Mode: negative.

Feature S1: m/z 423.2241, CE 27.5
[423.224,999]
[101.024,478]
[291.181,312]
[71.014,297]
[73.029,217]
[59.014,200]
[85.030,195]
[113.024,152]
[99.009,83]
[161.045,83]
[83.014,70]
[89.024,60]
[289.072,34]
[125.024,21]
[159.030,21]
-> [M-H]- of C19H36O10; a weak lead is CCCCCCCCOC1OC(COC2OCC(O)C(O)C2O)C(O)C(O)C1O or something close to it. Class: Fatty Acyls. Estimated probability 0.70.
Assigned peaks: 59.014 C2H3O2-; 71.014 C3H3O2-; 73.029 C3H5O2-; 83.014 C4H3O2-; 85.030 C4H5O2-; 89.024 C3H5O3-; 99.009 C4H3O3-; 101.024 C4H5O3-; 113.024 C5H5O3-; 125.024 C6H5O3-; 159.030 C6H7O5-; 161.045 C6H9O5-; 291.181 C14H27O6-; 423.224 C19H35O10- precursor

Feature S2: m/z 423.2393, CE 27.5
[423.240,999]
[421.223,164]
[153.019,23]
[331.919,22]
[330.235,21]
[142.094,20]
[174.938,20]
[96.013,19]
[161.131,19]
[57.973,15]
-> Best ion formula, uncertain: C23H35O7-.

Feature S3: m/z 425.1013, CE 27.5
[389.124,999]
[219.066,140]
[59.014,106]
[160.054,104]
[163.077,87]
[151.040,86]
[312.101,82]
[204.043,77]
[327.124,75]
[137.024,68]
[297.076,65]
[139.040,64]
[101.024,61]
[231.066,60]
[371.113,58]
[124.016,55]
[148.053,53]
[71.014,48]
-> Best ion formula, uncertain: C20H22ClO8-. Estimated probability 0.84.
Assigned peaks: 59.014 C2H3O2-; 71.014 C3H3O2-; 101.024 C4H5O3-; 137.024 C7H5O3-; 139.040 C7H7O3-; 151.040 C8H7O3-; 160.054 C10H8O2-•; 163.077 C10H11O2-; 219.066 C12H11O4-; 231.066 C13H11O4-; 297.076 C17H13O5-; 327.124 C19H19O5-; 371.113 C20H19O7-; 389.124 C20H21O8-

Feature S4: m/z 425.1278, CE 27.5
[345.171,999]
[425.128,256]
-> C20H25O8S-; most likely C20H26O8S as [M-H]-. No structure assigned. Estimated probability 0.81.
Assigned peaks: 345.171 C20H25O5-; 425.128 C20H25O8S- precursor

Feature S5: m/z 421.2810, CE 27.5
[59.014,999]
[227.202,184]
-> Best ion formula, uncertain: C21H41O8-. Estimated probability 0.51.
Structure candidates for C20H40O6 [M+HCOO]-, most likely first: 10% [3-(2,3-dihydroxypropoxy)-2-hydroxypropyl] tetradecanoate, CCCCCCCCCCCCCC(=O)OCC(O)COCC(O)CO; 90% not listed
Assigned peaks: 59.014 C2H3O2-; 227.202 C14H27O2-

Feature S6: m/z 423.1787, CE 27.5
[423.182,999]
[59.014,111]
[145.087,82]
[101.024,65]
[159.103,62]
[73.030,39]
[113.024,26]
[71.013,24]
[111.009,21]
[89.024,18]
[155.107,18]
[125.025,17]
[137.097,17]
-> Ranked ion formulas (unconfirmed): C18H32O9P- (93% of fragment height). If right, neutral C18H33O9P, [M-H]-. If C18H32O9P-: fragments: 159.103 C8H15O3-, 155.107 C9H15O2-, 145.087 C7H13O3-, 137.097 C9H13O-, 125.025 C6H5O3-, 113.024 C5H5O3-, 111.009 C5H3O3-, 101.024 C4H5O3-, 89.024 C3H5O3-, 73.030 C3H5O2-, 71.013 C3H3O2-, 59.014 C2H3O2-. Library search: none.

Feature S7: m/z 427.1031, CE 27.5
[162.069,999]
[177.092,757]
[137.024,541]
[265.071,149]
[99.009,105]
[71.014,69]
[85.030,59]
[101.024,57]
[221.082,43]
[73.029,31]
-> Ranked ion formulas (unconfirmed): C22H19O9- (96% of fragment height); C14H23N2O11S- (96% of fragment height). If right, neutral C22H20O9, [M-H]-. If C22H19O9-: fragment formulas: 265.071 C13H13O6-, 221.082 C12H13O4-, 177.092 C11H13O2-, 137.024 C7H5O3-, 101.024 C4H5O3-, 99.009 C4H3O3-, 85.030 C4H5O2-, 71.014 C3H3O2-. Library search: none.

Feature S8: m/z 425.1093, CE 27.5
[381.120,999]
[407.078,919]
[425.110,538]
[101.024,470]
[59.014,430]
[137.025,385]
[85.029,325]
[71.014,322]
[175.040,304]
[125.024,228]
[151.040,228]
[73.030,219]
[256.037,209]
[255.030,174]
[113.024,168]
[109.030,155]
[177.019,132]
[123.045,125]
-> Best ion formula, uncertain: C19H21O11-. Estimated probability 0.84.
Assigned peaks: 59.014 C2H3O2-; 71.014 C3H3O2-; 73.030 C3H5O2-; 85.029 C4H5O2-; 101.024 C4H5O3-; 109.030 C6H5O2-; 113.024 C5H5O3-; 123.045 C7H7O2-; 125.024 C6H5O3-; 137.025 C7H5O3-; 151.040 C8H7O3-; 175.040 C10H7O3-; 177.019 C9H5O4-; 256.037 C14H8O5-•; 381.120 C18H21O9-; 425.110 C19H21O11- precursor

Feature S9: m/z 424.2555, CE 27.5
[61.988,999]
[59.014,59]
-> Small ions: 59.014 C2H3O2-. Ranked ion formulas (unconfirmed): C19H38NO9- (46% of fragment height). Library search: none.

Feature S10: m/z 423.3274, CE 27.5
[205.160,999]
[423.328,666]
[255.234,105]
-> C29H43O2-; most likely C29H44O2 as [M-H]-. No structure assigned. Estimated probability 0.87.
Structure candidates for C29H44O2 [M-H]-, most likely first: 13% CC(C)(C)c1cc(Cc2cc(C(C)(C)C)cc(C(C)(C)C)c2O)c(O)c(C(C)(C)C)c1; 8% CC(C)(C)CC(C)(C)c1ccc(O)c(Cc2cc(C(C)(C)CC(C)(C)C)ccc2O)c1; 79% not listed
Assigned peaks: 205.160 C14H21O-; 255.234 C16H31O2-; 423.328 C29H43O2- precursor

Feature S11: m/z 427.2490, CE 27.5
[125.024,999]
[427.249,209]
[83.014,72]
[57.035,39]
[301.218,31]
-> Likely CCC=CCC=CCC=CCCCCCCCC1(O)CC(=O)c2c(O)cc(O)cc2O1 or a close isomer (C26H36O5, [M-H]-). Class: Benzopyrans. Estimated probability 0.76.
Structure candidates for C26H36O5 [M-H]-, most likely first: 76% CCC=CCC=CCC=CCCCCCCCC1(O)CC(=O)c2c(O)cc(O)cc2O1; 24% not listed
Assigned peaks: 83.014 C4H3O2-; 125.024 C6H5O3-; 427.249 C26H35O5- precursor

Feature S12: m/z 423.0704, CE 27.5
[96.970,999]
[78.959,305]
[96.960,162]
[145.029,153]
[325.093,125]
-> Neutral losses: H3PO4 to 325.093. Ranked ion formulas (unconfirmed): C15H20O12P- (86% of fragment height). If right, neutral C15H21O12P, [M-H]-. If C15H20O12P-: main product ions: 325.093 C15H17O8-, 145.029 C9H5O2-, 96.970 H2O4P-, 78.959 O3P-. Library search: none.

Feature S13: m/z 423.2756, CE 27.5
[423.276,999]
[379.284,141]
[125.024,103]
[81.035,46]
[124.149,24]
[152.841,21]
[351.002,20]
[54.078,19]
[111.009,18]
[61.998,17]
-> Small ions: 125.024 C6H5O3-, 111.009 C5H3O3-, 81.035 C5H5O-. Formula: undetermined. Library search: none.

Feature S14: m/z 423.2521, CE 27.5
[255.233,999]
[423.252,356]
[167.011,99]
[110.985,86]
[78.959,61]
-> [M-H]- of C20H41O7P; a weak lead is CCCCCCCCCCCCCCCC(=O)OCC(O)COP(=O)(O)OC or something close to it. Class: Glycerophospholipids. Estimated probability 0.56.
Structure candidates for C20H41O7P [M-H]-, most likely first: 56% CCCCCCCCCCCCCCCC(=O)OCC(O)COP(=O)(O)OC; 4% CCCCCCCCCCCCCCCC(=O)OC(CO)COP(=O)(O)OC (in silico); 4% (2-methoxy-3-phosphonooxypropyl) hexadecanoate, CCCCCCCCCCCCCCCC(=O)OCC(COP(=O)(O)O)OC; 36% not listed
Assigned peaks: 78.959 O3P-; 110.985 CH4O4P-; 167.011 C4H8O5P-; 255.233 C16H31O2-; 423.252 C20H40O7P- precursor

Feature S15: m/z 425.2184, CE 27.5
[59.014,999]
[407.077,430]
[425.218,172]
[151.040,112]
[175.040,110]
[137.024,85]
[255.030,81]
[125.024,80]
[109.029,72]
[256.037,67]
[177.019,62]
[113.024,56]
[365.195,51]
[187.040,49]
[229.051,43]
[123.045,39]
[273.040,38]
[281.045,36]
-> Best ion formula, uncertain: C22H33O8-. Estimated probability 0.83.
Assigned peaks: 59.014 C2H3O2-; 109.029 C6H5O2-; 113.024 C5H5O3-; 125.024 C6H5O3-; 137.024 C7H5O3-; 151.040 C8H7O3-; 175.040 C10H7O3-; 177.019 C9H5O4-; 187.040 C11H7O3-; 229.051 C13H9O4-; 425.218 C22H33O8- precursor

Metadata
Study organism: Taxus wallichiana var. chinensis
Mass spectrometer: Q Exactive
Data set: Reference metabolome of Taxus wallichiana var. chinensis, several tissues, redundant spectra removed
